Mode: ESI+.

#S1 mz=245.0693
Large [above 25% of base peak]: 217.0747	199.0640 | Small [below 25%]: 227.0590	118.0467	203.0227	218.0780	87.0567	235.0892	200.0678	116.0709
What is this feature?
Reads as metal adduct ion. A better scan would help confirm this. Confidence 0.83. RT 55 s.

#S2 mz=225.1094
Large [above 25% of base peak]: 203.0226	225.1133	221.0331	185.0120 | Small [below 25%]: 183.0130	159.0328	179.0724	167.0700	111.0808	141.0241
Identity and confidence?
Fragments with one fitting formula: 111.0808 C7H11O+. No formula scored well. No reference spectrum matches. RT 56 s.

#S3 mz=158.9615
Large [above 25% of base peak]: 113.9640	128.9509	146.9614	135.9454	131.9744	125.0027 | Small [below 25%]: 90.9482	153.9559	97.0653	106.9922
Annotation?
Reads as inorganic or metal-containing ion. Confidence 0.80. RT 56 s.

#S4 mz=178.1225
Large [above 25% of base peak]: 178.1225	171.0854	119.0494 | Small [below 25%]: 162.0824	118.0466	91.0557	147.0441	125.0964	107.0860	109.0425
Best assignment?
Precursor loses C3H9N to 119.0494. Tentative composition C11H16NO+. RT 56 s.

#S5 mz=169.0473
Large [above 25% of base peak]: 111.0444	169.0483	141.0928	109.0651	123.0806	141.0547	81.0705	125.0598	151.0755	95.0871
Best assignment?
Tentative composition C6H10NaO4+. This spectrum alone may not be enough to confirm it. RT 56 s.

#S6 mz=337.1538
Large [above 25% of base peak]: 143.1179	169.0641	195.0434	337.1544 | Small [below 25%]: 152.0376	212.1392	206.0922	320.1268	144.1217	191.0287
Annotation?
Candidate ion formulas, none certain: C12H25N4O5S+ (score 0.72, explains 79%). Top candidate: [M+H]+ of C12H24N4O5S. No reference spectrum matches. RT 57 s.

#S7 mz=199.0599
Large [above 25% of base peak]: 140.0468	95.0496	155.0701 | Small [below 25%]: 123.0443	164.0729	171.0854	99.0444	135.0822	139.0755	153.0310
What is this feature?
Precursor loses CO2 to 155.0701. Tentatively Syringic acid, COc1cc(C(=O)O)cc(OC)c1O or a related isomer (C9H10O5, [M+H]+). Likely class: Benzene and substituted derivatives. Confidence 0.53. RT 57 s.
Structure candidates for C9H10O5 [M+H]+, most likely first: Syringic acid, COc1cc(C(=O)O)cc(OC)c1O, p=0.33; 3-Hydroxy-4,5-dimethoxybenzoic acid, COc1cc(C(=O)O)cc(O)c1OC, p=0.16; other, p=0.51

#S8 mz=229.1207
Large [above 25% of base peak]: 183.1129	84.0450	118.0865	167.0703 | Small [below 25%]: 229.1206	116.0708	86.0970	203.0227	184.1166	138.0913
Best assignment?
Fragments with one fitting formula: 86.0970 C5H12N+, 84.0450 C4H6NO+. Possible markers: 84.0450 (glutamate or glutamine fragment). No formula scored well. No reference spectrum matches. RT 58 s.

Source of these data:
Source given for the study: environmental samples
Acquired on: Q Exactive
Preparation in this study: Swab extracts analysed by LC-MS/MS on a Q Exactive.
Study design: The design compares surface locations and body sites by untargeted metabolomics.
Material: car surface swab
Area: driver
Title: MS Human habitat Group 3
